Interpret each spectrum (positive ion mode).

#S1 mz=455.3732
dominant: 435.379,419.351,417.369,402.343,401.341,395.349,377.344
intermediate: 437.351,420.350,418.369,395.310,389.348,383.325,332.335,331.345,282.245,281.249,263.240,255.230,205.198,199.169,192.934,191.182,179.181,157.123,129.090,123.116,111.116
Likely formula C27H50O5 ([M+H]+, ion C27H51O5+). A better scan would help confirm this. RT 5.3 min.
Assigned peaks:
- 419.351: C27H47O3+ (2 H2O lost)
- 401.341: C27H45O2+ (3 H2O lost)
- 395.349: C25H47O3+ (C2H4O2 lost)
- 377.344: C25H45O2+ (C2H6O3 lost)
- 281.249: C18H33O2+
- 263.240: C18H31O+
- 255.230: C16H31O2+
- 199.169: C12H23O2+
- 179.181: C13H23+
- 157.123: C9H17O2+
- 129.090: C7H13O2+
- 123.116: C9H15+
- 111.116: C8H15+

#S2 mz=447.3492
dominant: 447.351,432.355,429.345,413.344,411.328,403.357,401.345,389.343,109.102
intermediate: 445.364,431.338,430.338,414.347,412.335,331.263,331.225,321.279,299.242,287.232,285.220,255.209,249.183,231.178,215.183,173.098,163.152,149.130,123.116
Ion formula probably C28H47O4+. A better scan would help confirm this. RT 5.4 min.
Assigned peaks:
- 447.351: precursor
- 411.328: C28H43O2+ (2 H2O lost)
- 403.357: C27H47O2+ (CO2 lost)
- 401.345: C27H45O2+ (CH2O2 lost)
- 389.343: C26H45O2+ (C2H2O2 lost)
- 331.263: C22H35O2+
- 331.225: C21H31O3+
- 321.279: C21H37O2+
- 285.220: C20H29O+
- 255.209: C19H27+
- 249.183: C16H25O2+
- 173.098: C12H13O+
- 123.116: C9H15+
- 109.102: C8H13+
Candidates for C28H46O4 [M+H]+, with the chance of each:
- 3,5,9-Trihydroxyergost-7-en-6-one, CC(C)C(C)CCC(C)C1CCC2C3=CC(=O)C4(O)CC(O)CCC4(C)C3(O)CCC21C: 8%
- Stoloniferone N, CC(C)C(C)CCC(C)C1CCC2C3CC4OC45CC(O)CC(=O)C5(C)C3C(O)CC12C: 4%
- none of these: 88%

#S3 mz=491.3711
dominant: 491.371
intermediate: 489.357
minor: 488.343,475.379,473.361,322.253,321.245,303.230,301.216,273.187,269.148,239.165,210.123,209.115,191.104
Likely formula C28H52O5 ([M+Na]+, ion C28H52NaO5+). RT 5.4 min.

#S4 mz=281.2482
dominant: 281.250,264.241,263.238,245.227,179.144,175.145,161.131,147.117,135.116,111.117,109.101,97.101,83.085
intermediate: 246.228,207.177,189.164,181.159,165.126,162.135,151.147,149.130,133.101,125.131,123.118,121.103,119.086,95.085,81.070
Likely formula C18H32O2 ([M+H]+, ion C18H33O2+). Likely class: Fatty Acyls. RT 5.3 min.
Assigned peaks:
- 281.250: precursor
- 263.238: C18H31O+ (H2O lost)
- 245.227: C18H29+ (2 H2O lost)
- 207.177: C14H23O+ (C4H10O lost)
- 181.159: C12H21O+
- 179.144: C12H19O+
- 165.126: C11H17O+
- 151.147: C11H19+
- 147.117: C11H15+
- 135.116: C10H15+
- 133.101: C10H13+
- 125.131: C9H17+
- 123.118: C9H15+
- 121.103: C9H13+
- 119.086: C9H11+
- 111.117: C8H15+
- 109.101: C8H13+
- 97.101: C7H13+
- 95.085: C7H11+
- 83.085: C6H11+
- 81.070: C6H9+

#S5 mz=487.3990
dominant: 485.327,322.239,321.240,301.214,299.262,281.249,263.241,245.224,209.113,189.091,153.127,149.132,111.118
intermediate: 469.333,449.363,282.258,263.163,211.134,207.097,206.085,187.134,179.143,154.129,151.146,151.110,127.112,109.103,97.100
Ion formula probably C28H55O6+. RT 5.3 min.
Assigned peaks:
- 299.262: C18H35O3+
- 281.249: C18H33O2+
- 263.163: C16H23O3+
- 245.224: C18H29+
- 211.134: C12H19O3+
- 189.091: C12H13O2+
- 187.134: C10H19O3+
- 179.143: C12H19O+
- 153.127: C10H17O+
- 151.146: C11H19+
- 151.110: C10H15O+
- 149.132: C11H17+
- 127.112: C8H15O+
- 111.118: C8H15+
- 109.103: C8H13+
- 97.100: C7H13+
Candidates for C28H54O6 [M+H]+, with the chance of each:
- CCCCCCCCC(OC(=O)CC(C)CCCC(C)(C)O)C(O)CCCCCCCC(=O)O: 14%
- CCCCCCCCC(O)C(CCCCCCCC(=O)O)OC(=O)CC(C)CCCC(C)(C)O: 4%
- none of these: 82%

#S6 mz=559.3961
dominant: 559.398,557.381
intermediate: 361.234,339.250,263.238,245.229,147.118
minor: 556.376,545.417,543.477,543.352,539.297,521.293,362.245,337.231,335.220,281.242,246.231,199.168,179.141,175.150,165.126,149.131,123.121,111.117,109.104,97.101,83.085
Ion formula probably C32H56NaO6+. RT 5.2 min.

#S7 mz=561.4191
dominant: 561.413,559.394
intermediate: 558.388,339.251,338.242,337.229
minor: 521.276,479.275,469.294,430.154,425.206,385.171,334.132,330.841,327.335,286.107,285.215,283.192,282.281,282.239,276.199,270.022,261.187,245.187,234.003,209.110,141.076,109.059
Ion formula probably C32H58NaO6+. A better scan would help confirm this. RT 5.3 min.

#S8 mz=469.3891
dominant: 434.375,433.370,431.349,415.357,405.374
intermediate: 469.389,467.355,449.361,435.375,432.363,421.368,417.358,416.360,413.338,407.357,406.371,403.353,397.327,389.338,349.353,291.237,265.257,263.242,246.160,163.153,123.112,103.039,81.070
Ion formula probably C28H53O5+. RT 5.4 min.
Assigned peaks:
- 469.389: precursor
- 433.370: C28H49O3+ (2 H2O lost)
- 421.368: C27H49O3+ (CH4O2 lost)
- 417.358: C24H49O5+ (C4H4 lost)
- 415.357: C28H47O2+ (3 H2O lost)
- 405.374: C27H49O2+ (CH2O2 + H2O lost)
- 403.353: C27H47O2+ (CH6O3 lost)
- 397.327: C24H45O4+ (C4H8O lost)
- 389.338: C26H45O2+ (C2H8O3 lost)
- 103.039: C4H7O3+
- 81.070: C6H9+

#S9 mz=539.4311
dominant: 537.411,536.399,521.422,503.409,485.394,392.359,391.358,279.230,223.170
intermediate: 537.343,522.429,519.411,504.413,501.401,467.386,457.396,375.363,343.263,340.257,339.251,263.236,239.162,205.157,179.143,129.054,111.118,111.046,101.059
Ion formula probably C32H59O6+. RT 5.3 min.
Assigned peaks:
- 521.422: C32H57O5+ (H2O lost)
- 503.409: C32H55O4+ (2 H2O lost)
- 485.394: C32H53O3+ (3 H2O lost)
- 467.386: C32H51O2+ (H8O4 lost)
- 391.358: C26H47O2+
- 375.363: C26H47O+
- 339.251: C20H35O4+
- 279.230: C18H31O2+
- 263.236: C18H31O+
- 239.162: C14H23O3+
- 223.170: C14H23O2+
- 205.157: C14H21O+
- 179.143: C12H19O+
- 129.054: C6H9O3+
- 111.118: C8H15+
- 111.046: C6H7O2+
- 101.059: C5H9O2+

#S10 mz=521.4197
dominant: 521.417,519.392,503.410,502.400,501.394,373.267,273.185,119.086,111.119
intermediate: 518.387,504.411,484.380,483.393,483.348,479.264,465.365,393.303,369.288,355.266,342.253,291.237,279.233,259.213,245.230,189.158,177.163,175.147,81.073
Ion formula probably C32H57O5+. A better scan would help confirm this. RT 5.3 min.

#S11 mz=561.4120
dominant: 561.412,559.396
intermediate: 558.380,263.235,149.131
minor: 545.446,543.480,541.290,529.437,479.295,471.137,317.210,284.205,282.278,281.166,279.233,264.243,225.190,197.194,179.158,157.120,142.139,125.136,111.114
Ion formula probably C32H58NaO6+. A better scan would help confirm this. RT 5.3 min.

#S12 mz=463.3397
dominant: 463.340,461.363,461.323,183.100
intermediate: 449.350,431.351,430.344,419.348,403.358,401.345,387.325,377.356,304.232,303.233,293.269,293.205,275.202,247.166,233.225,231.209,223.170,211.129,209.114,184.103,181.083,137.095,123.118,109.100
Precursor loses CO2 to 419.348. Small ions: 123.118 C9H15+. RT 5.3 min.

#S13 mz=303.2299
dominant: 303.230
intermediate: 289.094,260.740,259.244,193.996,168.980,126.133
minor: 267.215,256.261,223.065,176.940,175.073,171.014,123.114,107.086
The ion is C18H32NaO2+. This ion alone may not settle the call. RT 5.3 min.

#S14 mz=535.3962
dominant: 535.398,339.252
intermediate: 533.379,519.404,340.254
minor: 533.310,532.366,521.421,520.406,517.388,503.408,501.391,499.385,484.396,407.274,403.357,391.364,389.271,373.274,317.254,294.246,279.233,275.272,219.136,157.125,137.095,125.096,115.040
Ion formula probably C32H55O6+. A better scan would help confirm this. RT 5.3 min.
Assigned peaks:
- 535.398: precursor
- 517.388: C32H53O5+ (H2O lost)
- 339.252: C20H35O4+
- 279.233: C18H31O2+

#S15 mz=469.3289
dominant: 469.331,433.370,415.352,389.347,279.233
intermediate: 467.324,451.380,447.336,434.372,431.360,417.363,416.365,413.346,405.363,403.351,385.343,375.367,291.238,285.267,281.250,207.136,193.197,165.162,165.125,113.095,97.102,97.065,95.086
Ion formula probably C28H46NaO4+. This ion alone may not settle the call. Much of the strong signal is not assigned to this ion. RT 5.4 min.

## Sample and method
Source: Homo sapiens
MS platform: maXis
Preparation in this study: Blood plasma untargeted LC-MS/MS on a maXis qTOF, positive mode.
Method: LC-MS/MS positive mode maXis
Clinical group: after antibiotics
Material: blood plasma
Time: 005 min after dosing
Treatment: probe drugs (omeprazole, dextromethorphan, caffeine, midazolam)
Study: INN - Drug Metabolism Blood
